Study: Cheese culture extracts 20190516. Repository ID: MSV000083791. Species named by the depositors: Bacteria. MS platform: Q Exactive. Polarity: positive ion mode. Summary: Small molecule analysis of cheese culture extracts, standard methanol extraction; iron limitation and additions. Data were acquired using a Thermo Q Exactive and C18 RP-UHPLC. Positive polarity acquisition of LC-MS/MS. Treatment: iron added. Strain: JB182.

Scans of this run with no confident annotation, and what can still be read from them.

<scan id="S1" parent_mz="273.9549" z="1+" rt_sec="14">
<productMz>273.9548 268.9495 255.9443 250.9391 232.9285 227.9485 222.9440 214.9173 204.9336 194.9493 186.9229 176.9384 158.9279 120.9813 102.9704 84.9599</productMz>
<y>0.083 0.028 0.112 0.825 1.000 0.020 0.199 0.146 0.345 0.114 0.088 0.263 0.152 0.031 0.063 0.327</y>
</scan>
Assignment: Likely inorganic or metal-containing ion.

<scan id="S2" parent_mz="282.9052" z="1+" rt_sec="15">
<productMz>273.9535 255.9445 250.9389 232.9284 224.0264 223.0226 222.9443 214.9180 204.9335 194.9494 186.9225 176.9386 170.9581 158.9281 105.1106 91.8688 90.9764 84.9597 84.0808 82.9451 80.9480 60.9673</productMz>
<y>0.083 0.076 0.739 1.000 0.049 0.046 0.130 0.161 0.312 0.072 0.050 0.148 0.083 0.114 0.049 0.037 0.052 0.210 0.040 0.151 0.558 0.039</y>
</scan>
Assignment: Likely inorganic or metal-containing ion.

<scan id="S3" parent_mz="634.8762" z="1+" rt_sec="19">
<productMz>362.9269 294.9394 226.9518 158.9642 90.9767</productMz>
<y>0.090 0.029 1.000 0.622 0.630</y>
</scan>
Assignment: Likely inorganic or metal-containing ion.

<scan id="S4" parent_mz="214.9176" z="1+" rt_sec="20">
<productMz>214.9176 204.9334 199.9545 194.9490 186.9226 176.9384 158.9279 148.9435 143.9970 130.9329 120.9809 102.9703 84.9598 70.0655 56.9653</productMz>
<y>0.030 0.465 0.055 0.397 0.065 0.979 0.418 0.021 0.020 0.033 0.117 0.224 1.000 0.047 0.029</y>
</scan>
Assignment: Likely inorganic or metal-containing ion.

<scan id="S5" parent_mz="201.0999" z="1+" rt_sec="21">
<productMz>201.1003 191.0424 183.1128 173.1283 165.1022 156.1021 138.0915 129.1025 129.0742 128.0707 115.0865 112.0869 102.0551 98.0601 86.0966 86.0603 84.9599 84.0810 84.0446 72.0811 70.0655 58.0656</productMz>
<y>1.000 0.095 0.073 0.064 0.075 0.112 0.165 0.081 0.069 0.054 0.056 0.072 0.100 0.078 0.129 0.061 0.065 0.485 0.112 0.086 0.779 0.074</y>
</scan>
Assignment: C10H14N2NaO+; most likely C10H14N2O as [M+Na]+. No structure assigned. This ion alone may not settle the call.
Peak formulas, by exact mass: m/z 201.1003 precursor; m/z 165.1022 C9H13N2O+ (CHNa lost); m/z 138.0915 C8H12NO+ (C2H2NNa lost); m/z 129.1025 C6H13N2O+ (C4HNa lost); m/z 115.0865 C5H11N2O+ (C5H3Na lost); m/z 98.0601 C5H8NO+; m/z 86.0966 C5H12N+; m/z 86.0603 C4H8NO+; m/z 84.0810 C5H10N+; m/z 84.0446 C4H6NO+; m/z 72.0811 C4H10N+; m/z 70.0655 C4H8N+; m/z 58.0656 C3H8N+

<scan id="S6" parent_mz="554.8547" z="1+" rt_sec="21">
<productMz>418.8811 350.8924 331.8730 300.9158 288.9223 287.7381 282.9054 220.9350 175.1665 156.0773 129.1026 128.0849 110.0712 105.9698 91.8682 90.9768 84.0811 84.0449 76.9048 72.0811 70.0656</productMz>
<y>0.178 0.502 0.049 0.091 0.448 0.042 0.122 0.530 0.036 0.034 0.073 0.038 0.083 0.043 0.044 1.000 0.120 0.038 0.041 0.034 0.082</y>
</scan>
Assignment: Likely inorganic or metal-containing ion.

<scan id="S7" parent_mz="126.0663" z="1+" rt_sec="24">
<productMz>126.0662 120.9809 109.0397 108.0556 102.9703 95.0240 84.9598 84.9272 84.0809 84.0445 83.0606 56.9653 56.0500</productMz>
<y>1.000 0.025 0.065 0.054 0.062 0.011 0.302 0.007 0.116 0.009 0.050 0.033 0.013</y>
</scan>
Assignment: Best ion formula, uncertain: C5H8N3O+. The call may need more than this one scan.

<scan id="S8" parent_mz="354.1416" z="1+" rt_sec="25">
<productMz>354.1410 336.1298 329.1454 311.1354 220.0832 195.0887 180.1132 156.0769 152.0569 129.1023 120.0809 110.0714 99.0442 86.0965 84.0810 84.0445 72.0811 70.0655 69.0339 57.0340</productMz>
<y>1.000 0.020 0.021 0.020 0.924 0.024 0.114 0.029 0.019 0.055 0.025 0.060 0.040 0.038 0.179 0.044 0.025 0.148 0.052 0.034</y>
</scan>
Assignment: Best ion formula, uncertain: C14H20N5O6+.
Peak formulas, by exact mass: m/z 354.1410 precursor; m/z 220.0832 C9H10N5O2+; m/z 180.1132 C9H14N3O+; m/z 129.1023 C6H13N2O+; m/z 110.0714 C5H8N3+; m/z 99.0442 C5H7O2+; m/z 86.0965 C5H12N+; m/z 84.0810 C5H10N+; m/z 84.0445 C4H6NO+; m/z 70.0655 C4H8N+; m/z 69.0339 C4H5O+
